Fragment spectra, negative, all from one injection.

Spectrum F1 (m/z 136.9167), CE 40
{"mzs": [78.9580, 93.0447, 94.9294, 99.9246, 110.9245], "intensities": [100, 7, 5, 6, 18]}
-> Reads as inorganic or metal-containing ion. Confidence 0.80. The spectrum may be mixed. It comes off at 0.5 min.

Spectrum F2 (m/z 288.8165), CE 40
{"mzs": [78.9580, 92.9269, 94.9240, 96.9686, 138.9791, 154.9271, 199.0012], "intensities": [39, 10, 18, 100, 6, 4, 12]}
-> Reads as inorganic or metal-containing ion. Confidence 0.80. The spectrum may be mixed. It comes off at 0.5 min.

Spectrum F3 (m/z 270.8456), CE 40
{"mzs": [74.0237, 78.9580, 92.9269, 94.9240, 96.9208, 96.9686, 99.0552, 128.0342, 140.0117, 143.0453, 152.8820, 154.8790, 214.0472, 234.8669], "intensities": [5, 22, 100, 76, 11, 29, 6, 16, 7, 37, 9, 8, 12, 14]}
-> Reads as inorganic or metal-containing ion. Confidence 0.80. It comes off at 0.5 min.

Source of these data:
Organism or sample type: Homo sapiens
MS platform: Thermo Q Exactive HF-X Orbitrap
Genotype: non-targeting control shRNA
Strain: SNU-668 Erastin-resistant
Material: gastric cancer cells
Method: negative ion mode
Sample metadata: treatment: Control
Dataset: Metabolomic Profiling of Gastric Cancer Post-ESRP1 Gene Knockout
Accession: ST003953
